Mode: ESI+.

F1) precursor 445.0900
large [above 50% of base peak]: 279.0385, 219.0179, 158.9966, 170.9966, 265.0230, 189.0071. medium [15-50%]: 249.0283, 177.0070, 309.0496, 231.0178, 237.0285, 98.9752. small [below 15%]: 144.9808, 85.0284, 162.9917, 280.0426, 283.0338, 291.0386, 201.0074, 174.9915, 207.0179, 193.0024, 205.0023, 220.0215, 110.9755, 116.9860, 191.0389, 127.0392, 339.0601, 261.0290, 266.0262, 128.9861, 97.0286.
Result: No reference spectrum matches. Candidate ion formulas, none certain: C17H21N2O10S+ 0.08. Low-mass fragments fit 85.0284 C4H5O2+. RT 0.3 min.

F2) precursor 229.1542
large [above 50% of base peak]: 229.1549 [precursor]. medium [15-50%]: 142.0864 [C7H12NO2+ (C4H9NO lost)]. small [below 15%]: 70.0655 [C4H8N+], 60.0812 [C3H10N+], 160.0971 [C7H14NO3+ (C4H7N lost)], 112.0871, 212.1279 [C11H18NO3+ (NH3 lost)], 124.0758 [C7H10NO+], 170.0807 [C8H12NO3+ (C3H9N lost)], 58.0656 [C3H8N+], 97.0285 [C5H5O2+], 87.0442 [C4H7O2+], 73.0287 [C3H5O2+], 114.0551 [C5H8NO2+], 85.0285 [C4H5O2+], 184.1088, 143.0900, 113.9638, 115.0391 [C5H7O3+], 210.0758, 161.0446, 84.0446 [C4H6NO+], 57.0340 [C3H5O+], 69.0340 [C4H5O+], 126.0911 [C7H12NO+], 96.0443 [C5H6NO+], 211.1081.
Result: Tentatively Tmap, CC(C(=O)N1CCCC1C(=O)[O-])[N+](C)(C)C (C11H21N2O3, [M]+). Class: Carboxylic acids and derivatives. RT 0.3 min.
Possible structures for C11H20N2O3 [M]+ (probability): 0.66 Tmap, CC(C(=O)N1CCCC1C(=O)[O-])[N+](C)(C)C; 0.34 something else

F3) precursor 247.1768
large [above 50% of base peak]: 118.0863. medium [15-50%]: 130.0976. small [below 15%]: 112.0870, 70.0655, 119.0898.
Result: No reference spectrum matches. Candidate ion formulas, none certain: C10H23N4O3+ 0.39. Low-mass fragments fit 118.0863 C5H12NO2+, 70.0655 C4H8N+. RT 0.3 min.

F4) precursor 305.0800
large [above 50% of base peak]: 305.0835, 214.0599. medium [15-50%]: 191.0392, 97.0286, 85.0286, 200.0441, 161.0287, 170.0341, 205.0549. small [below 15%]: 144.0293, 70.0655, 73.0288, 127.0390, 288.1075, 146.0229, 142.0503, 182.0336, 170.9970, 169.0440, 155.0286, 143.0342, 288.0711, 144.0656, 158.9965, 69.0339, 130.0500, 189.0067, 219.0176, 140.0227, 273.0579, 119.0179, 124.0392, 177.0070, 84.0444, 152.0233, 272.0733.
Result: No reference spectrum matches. Candidate ion formulas, none certain: C11H17N2O6S+ 0.15. Low-mass fragments fit 144.0656 C6H10NO3+, 142.0503 C6H8NO3+, 130.0500 C5H8NO3+, 85.0286 C4H5O2+, 84.0444 C4H6NO+, 73.0288 C3H5O2+, 70.0655 C4H8N+, 69.0339 C4H5O+. RT 0.3 min.

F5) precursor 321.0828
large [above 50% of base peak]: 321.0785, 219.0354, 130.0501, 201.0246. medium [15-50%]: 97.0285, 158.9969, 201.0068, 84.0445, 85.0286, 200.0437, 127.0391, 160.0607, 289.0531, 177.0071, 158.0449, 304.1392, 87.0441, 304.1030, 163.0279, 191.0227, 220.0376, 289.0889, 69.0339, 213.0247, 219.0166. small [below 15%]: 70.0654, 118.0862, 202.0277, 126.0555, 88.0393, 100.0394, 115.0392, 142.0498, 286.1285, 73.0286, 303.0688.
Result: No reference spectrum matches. Formula: undetermined. Low-mass fragments fit 142.0498 C6H8NO3+, 130.0501 C5H8NO3+, 126.0555 C6H8NO2+, 118.0862 C5H12NO2+, 115.0392 C5H7O3+, 100.0394 C4H6NO2+, 88.0393 C3H6NO2+, 87.0441 C4H7O2+, 85.0286 C4H5O2+, 84.0445 C4H6NO+, 73.0286 C3H5O2+, 70.0654 C4H8N+. RT 0.3 min.

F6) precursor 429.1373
large [above 50% of base peak]: 429.1373 [precursor]. medium [15-50%]: 267.0838 [C11H16NaO6+]. small [below 15%]: 205.0477 [C9H10NaO4+], 97.0285 [C5H5O2+], 115.0393 [C5H7O3+], 185.0421 [C6H10NaO5+], 85.0285 [C4H5O2+], 69.0336 [C4H5O+], 268.0869, 136.0621, 266.0750, 128.9857.
Result: [M+Na]+ of C17H26O11; a weak lead is COc1cc(C(O)C(O)CO)cc(OC)c1OC1OC(CO)C(O)C(O)C1O or something close to it. Class: Organooxygen compounds. RT 0.3 min.
Possible structures for C17H26O11 [M+Na]+ (probability): 0.68 COc1cc(C(O)C(O)CO)cc(OC)c1OC1OC(CO)C(O)C(O)C1O; 0.32 something else

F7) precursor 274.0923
large [above 50% of base peak]: 130.0500 [C5H8NO3+], 97.0285 [C5H5O2+], 70.0655 [C4H8N+], 238.0711 [C11H12NO5+ (2 H2O lost)]. medium [15-50%]: 174.9916, 193.0021, 256.0818 [C11H14NO6+ (H2O lost)], 192.0657 [C10H10NO3+ (CH6O4 lost)], 142.0499 [C6H8NO3+], 226.0713 [C10H12NO5+ (CH4O2 lost)], 84.0446 [C4H6NO+], 99.0441 [C5H7O2+], 109.0286 [C6H5O2+], 175.1192. small [below 15%]: 158.0927, 274.0922 [precursor], 255.1451, 256.1289, 113.0710, 211.1555, 112.0870, 114.0552 [C5H8NO2+], 164.0706 [C9H10NO2+], 239.0751, 116.0707 [C5H10NO2+], 154.0502 [C7H8NO3+], 149.1074, 127.0391 [C6H7O3+], 152.1073 [C9H14NO+], 118.0865 [C5H12NO2+], 85.0287 [C4H5O2+], 71.0495 [C4H7O+], 98.0600 [C5H8NO+], 112.0393 [C5H6NO2+], 131.0537, 256.1543.
Result: C11H16NO7+; most likely C11H19NO9 as [M+H-2H2O]+. No structure assigned. This scan alone may not settle the call. RT 0.3 min.
Possible structures (probability): 0.30 N-acetylneuraminate, CC(=O)NC1C(O)CC(O)(C(=O)O)OC1C(O)C(O)CO as [M+H-2H2O]+; 0.25 5-N-Acetyl-2-deoxy-2,3-didehydro-neuraminic acid, CC(=O)NC1C(O)C=C(C(=O)O)OC1C(O)C(O)CO as [M+H-H2O]+; 0.04 CC1=NC2C(C=C(C(=O)O)OC2C(O)C(O)CO)O1 as [M+H]+; 0.04 Aceneuramic acid, CC(=O)NC(C(O)CC(=O)C(=O)O)C(O)C(O)C(O)CO as [M+H-2H2O]+; 0.37 something else

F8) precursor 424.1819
large [above 50% of base peak]: 167.0705 [C9H11O3+], 227.0917 [C11H15O5+], 177.0549 [C10H9O3+], 209.0812 [C11H13O4+]. small [below 15%]: 149.0601 [C9H9O2+], 228.0952, 168.0736, 210.0844, 178.0585, 155.0704 [C8H11O3+], 85.0285 [C4H5O2+], 159.0439 [C10H7O2+], 121.0650 [C8H9O+], 137.0598 [C8H9O2+].
Result: [M+NH4]+ of C17H26O11; a weak lead is COc1cc(C(O)C(CO)OC2OC(CO)C(O)C(O)C2O)cc(OC)c1O or something close to it. RT 0.3 min.
Possible structures for C17H26O11 [M+NH4]+ (probability): 0.15 COc1cc(C(O)C(O)CO)cc(OC)c1OC1OC(CO)C(O)C(O)C1O; 0.13 COc1cc(C(O)C(CO)OC2OC(CO)C(O)C(O)C2O)cc(OC)c1O; 0.12 COc1cc(C(OC2OC(CO)C(O)C(O)C2O)C(O)CO)cc(OC)c1O; 0.03 COc1cc(C(O)C(O)COC2OC(CO)C(O)C(O)C2O)cc(OC)c1O; 0.57 something else

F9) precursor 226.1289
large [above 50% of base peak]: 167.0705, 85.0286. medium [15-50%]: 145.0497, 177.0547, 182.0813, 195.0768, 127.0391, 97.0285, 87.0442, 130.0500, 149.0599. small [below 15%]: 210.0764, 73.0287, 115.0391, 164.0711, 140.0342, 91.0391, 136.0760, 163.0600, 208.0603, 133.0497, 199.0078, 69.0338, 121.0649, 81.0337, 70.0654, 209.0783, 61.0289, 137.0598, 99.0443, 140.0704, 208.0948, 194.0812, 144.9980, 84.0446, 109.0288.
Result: C8H20NO6+; most likely C8H16O6 as [M+NH4]+. No structure assigned. RT 0.4 min.

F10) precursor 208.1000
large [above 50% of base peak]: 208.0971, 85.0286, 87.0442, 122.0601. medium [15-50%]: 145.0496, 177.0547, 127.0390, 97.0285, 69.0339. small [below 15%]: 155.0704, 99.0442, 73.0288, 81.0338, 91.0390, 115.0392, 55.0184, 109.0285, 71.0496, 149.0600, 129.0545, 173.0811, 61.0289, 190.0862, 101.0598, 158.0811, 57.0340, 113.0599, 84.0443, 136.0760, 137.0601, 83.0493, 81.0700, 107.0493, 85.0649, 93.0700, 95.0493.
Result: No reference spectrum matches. Candidate ion formulas, none certain: C8H18NO3S+ 0.81. The first would be C8H17NO3S as [M+H]+. If C8H18NO3S+: peaks explained: 158.0811 C7H12NO3+, 136.0760 C8H10NO+, 129.0545 C6H9O3+, 122.0601 C7H8NO+, 115.0392 C5H7O3+, 113.0599 C6H9O2+, 109.0285 C6H5O2+, 107.0493 C7H7O+, 101.0598 C5H9O2+, 99.0442 C5H7O2+, 97.0285 C5H5O2+, 95.0493 C6H7O+, 93.0700 C7H9+, 91.0390 C3H7O3+, 87.0442 C4H7O2+, 85.0649 C5H9O+, 85.0286 C4H5O2+, 84.0443 C4H6NO+, 83.0493 C5H7O+, 81.0700 C6H9+, 81.0338 C5H5O+, 73.0288 C3H5O2+, 71.0496 C4H7O+, 69.0339 C4H5O+, 61.0289 C2H5O2+, 57.0340 C3H5O+, 55.0184 C3H3O+. RT 0.4 min.

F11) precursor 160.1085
large [above 50% of base peak]: 101.0598 [C5H9O2+ (CH5N3 lost)], 160.1083 [precursor]. medium [15-50%]: 97.0649, 86.0602 [C4H8NO+ (C2H6N2O lost)], 100.0758 [C5H10NO+ (CH4N2O lost)], 141.0184, 85.0286 [C4H5O2+ (C2H9N3 lost)], 113.9638, 114.0915, 87.0442 [C4H7O2+ (C2H7N3 lost)]. small [below 15%]: 69.0703 [C5H9+ (CH5N3O2 lost)], 85.0650 [C5H9O+ (CH5N3O lost)], 104.0707 [C4H10NO2+ (C2H4N2 lost)], 99.0442 [C5H7O2+ (CH7N3 lost)], 131.9743, 56.9653, 69.0338 [C4H5O+ (C2H9N3O lost)], 71.0495 [C4H7O+ (C2H7N3O lost)], 83.0494 [C5H7O+ (CH7N3O lost)], 113.0599, 118.0863 [C5H12NO2+ (CH2N2 lost)], 113.0238, 125.0599, 105.0387, 142.1227, 60.0561, 57.0340 [C3H5O+], 142.0864, 115.0754, 73.0288 [C3H5O2+ (C3H9N3 lost)], 101.0233, 55.0547 [C4H7+], 102.0631, 97.0285, 95.0492, 86.0966 [C5H12N+ (CH2N2O2 lost)].
Result: C6H14N3O2+; most likely C6H13N3O2 as [M+H]+. No structure assigned. RT 0.4 min.
Possible structures for C6H13N3O2 [M+H]+ (probability): 0.14 delta-guanidinovaleric acid, N=C(N)NCCCCC(=O)O; 0.08 Guanidinobutyric acid methyl ester, COC(=O)CCCNC(=N)N; 0.78 something else

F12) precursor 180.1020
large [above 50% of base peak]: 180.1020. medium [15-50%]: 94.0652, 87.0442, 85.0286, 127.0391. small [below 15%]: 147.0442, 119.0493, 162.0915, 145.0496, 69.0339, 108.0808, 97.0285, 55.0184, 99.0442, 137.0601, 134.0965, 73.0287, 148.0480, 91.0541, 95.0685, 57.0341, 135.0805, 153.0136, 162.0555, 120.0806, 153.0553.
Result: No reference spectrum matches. Candidate ion formulas, none certain: C10H14NO2+ 0.77. The first would be C10H13NO2 as [M+H]+. If C10H14NO2+: assigned ions: 162.0915 C10H12NO+, 137.0601 C8H9O2+, 135.0805 C9H11O+, 134.0965 C9H12N+, 120.0806 C8H10N+, 119.0493 C8H7O+, 108.0808 C7H10N+, 99.0442 C5H7O2+, 97.0285 C5H5O2+, 94.0652 C6H8N+, 91.0541 C7H7+, 87.0442 C4H7O2+, 85.0286 C4H5O2+, 73.0287 C3H5O2+, 69.0339 C4H5O+, 57.0341 C3H5O+, 55.0184 C3H3O+. Losses from the precursor: H2O to 162.0915. RT 0.4 min.

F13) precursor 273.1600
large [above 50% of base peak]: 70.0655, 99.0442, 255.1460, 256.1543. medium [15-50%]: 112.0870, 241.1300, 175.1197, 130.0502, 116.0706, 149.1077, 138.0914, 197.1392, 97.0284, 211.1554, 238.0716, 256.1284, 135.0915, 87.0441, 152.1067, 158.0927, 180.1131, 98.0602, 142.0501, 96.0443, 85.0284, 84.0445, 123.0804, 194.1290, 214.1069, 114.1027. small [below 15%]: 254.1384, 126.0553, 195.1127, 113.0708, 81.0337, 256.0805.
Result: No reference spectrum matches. Formula: undetermined. Losses from the precursor: C6H6 to 195.1127. Low-mass fragments fit 135.0915 C8H11N2+, 116.0706 C5H10NO2+, 113.0708 C5H9N2O+, 87.0441 C4H7O2+, 85.0284 C4H5O2+, 84.0445 C4H6NO+, 70.0655 C4H8N+. RT 0.4 min.

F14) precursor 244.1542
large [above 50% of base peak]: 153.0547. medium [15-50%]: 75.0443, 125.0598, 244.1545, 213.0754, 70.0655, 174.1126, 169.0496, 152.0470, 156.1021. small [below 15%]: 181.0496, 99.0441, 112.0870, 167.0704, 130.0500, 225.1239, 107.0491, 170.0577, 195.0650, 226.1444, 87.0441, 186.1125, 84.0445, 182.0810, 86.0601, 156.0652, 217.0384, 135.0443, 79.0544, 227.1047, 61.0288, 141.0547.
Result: Composition C12H22NO4+; not identified further. This scan alone may not settle the call. RT 0.4 min.

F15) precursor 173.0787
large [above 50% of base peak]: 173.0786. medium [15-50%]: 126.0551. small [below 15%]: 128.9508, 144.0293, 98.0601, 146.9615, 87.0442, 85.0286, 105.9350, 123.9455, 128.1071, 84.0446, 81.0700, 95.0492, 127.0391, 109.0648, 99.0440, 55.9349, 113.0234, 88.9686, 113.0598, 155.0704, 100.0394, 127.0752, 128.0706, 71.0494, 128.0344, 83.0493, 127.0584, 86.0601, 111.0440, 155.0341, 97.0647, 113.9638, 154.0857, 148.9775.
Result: Tentative composition C6H14NaO4+. This scan alone may not settle the call. RT 0.4 min.

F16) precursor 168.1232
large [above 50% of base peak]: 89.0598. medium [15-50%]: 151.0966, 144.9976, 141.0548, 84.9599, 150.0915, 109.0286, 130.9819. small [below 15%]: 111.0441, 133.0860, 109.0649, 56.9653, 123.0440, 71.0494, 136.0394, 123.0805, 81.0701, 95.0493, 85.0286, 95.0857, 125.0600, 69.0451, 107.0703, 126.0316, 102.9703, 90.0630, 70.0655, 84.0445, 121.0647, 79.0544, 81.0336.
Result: Tentatively Triethylene glycol, OCCOCCOCCO (C6H14O4, [M+NH4]+). RT 0.4 min.

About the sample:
Organism or sample type: Homo sapiens
Acquired on: Q Exactive
Extract: ethanol-water (9:1)
Method: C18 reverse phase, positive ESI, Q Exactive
Material: arm skin swab
